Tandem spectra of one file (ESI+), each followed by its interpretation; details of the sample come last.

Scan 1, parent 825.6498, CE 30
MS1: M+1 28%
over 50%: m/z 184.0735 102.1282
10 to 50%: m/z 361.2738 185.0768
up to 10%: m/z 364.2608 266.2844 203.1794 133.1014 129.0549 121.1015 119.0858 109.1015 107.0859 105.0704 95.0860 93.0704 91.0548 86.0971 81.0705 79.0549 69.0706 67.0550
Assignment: Low-mass fragments fit 133.1014 C10H13+, 129.0549 C6H9O3+, 121.1015 C9H13+, 119.0858 C9H11+, 107.0859 C8H11+, 105.0704 C8H9+, 102.1282 C6H16N+, 95.0860 C7H11+, 93.0704 C7H9+, 91.0548 C7H7+, 81.0705 C6H9+, 79.0549 C6H7+, 67.0550 C5H7+. Retention time: 19.6 min.

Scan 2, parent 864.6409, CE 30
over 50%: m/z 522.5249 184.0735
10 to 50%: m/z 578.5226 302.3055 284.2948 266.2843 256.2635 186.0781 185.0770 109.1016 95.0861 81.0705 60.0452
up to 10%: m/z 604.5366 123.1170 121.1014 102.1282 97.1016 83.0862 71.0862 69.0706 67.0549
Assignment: Low-mass fragments fit 123.1170 C9H15+, 109.1016 C8H13+, 102.1282 C6H16N+, 97.1016 C7H13+, 95.0861 C7H11+, 83.0862 C6H11+, 81.0705 C6H9+, 71.0862 C5H11+, 69.0706 C5H9+, 67.0549 C5H7+, 60.0452 C2H6NO+. Retention time: 19.3 min.

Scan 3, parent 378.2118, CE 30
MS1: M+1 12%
over 50%: m/z 113.0601 [C6H9O2+] 102.1282 99.0446 [C5H7O2+] 97.0654 [C6H9O+] 57.0344 [C3H5O+]
10 to 50%: m/z 141.0910 [C8H13O2+] 131.0705 [C6H11O3+] 123.0806 [C8H11O+] 115.0757 [C6H11O2+] 111.0807 [C7H11O+] 101.0601 [C5H9O2+] 95.0860 [C7H11+] 95.0495 [C6H7O+] 87.0446 [C4H7O2+] 85.0654 [C5H9O+] 74.0971 73.0655 [C4H9O+] 71.0500 [C4H7O+] 69.0706 [C5H9+] 60.0816 59.0500 [C3H7O+] 55.0551 [C4H7+]
Assignment: Ion formula probably C17H32NO8+. Retention time: 19.6 min.

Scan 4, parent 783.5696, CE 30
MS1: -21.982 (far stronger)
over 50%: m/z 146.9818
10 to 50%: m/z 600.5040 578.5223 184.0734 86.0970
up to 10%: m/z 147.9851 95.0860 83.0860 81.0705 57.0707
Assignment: Tentatively the lipid PC 34:1 (C42H82NO8P, [M+Na]+). What was isolated is the M+1 isotope of that ion. Retention time: 20.1 min.

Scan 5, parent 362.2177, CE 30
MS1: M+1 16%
over 50%: m/z 102.1282
10 to 50%: m/z 115.0756 [C6H11O2+] 113.0600 [C6H9O2+] 111.0808 [C7H11O+] 101.0602 [C5H9O2+] 99.0445 [C5H7O2+] 97.0653 [C6H9O+] 95.0861 [C7H11+] 88.1126 74.0971 71.0499 [C4H7O+] 60.0816
up to 10%: m/z 131.0704 [C6H11O3+] 123.0809 [C8H11O+] 85.1018 [C6H13+] 85.0653 [C5H9O+] 73.0654 [C4H9O+] 69.0706 [C5H9+] 67.0550 [C5H7+] 59.0500 [C3H7O+] 57.0343 [C3H5O+] 55.0551 [C4H7+]
Assignment: Ion formula probably C17H32NO7+. Retention time: 19.7 min.

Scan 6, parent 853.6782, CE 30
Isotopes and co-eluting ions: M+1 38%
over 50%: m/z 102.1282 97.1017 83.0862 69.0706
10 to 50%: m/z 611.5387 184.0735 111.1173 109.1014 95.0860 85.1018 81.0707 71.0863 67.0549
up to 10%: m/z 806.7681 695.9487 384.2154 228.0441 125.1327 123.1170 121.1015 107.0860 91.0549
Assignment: Low-mass fragments fit 125.1327 C9H17+, 123.1170 C9H15+, 121.1015 C9H13+, 111.1173 C8H15+, 109.1014 C8H13+, 107.0860 C8H11+, 102.1282 C6H16N+, 97.1017 C7H13+, 95.0860 C7H11+, 85.1018 C6H13+, 83.0862 C6H11+, 81.0707 C6H9+, 71.0863 C5H11+, 69.0706 C5H9+, 67.0549 C5H7+. Retention time: 19.7 min.

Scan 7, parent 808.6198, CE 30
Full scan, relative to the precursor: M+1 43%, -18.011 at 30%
over 50%: m/z 184.0734 [C5H15NO4P+]
10 to 50%: m/z 146.9818
up to 10%: m/z 86.0970 [C5H12N+]
Assignment: Ion formula probably C47H87NO7P+. Retention time: 19.8 min.

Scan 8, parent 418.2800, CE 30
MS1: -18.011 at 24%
over 50%: m/z 102.1282
10 to 50%: m/z 88.1127 74.0972
up to 10%: m/z 99.0446 97.0652 [C6H9O+] 85.1018 [C6H13+] 60.0816
Assignment: Ion formula probably C21H40NO7+. The call may need more than this one scan. Retention time: 19.7 min.

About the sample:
Organism or sample type: Homo sapiens
Mass spectrometer: Thermo Q Exactive Orbitrap
Preparation in this study: Cells scraped, lipids extracted with methanol/MTBE/water, upper phase dried; reversed-phase C18 LC on Thermo Q Exactive Orbitrap with positive/negative polarity switching.
Run details: extract: methanol/MTBE/water lipid extraction (upper MTBE phase); material: pancreatic cancer cells; strain: MiaPaCa-2; chromatography: Reversed phase; Cadenza CD-C18 HPLC column (3.0 μm) 2.0 mm i.d. x 150 mm length (Imtakt, CD025)
Data set: The effects of cystine limitation stress adaptation (CLSA) to lipidomics changes in pancreatic cancer cells
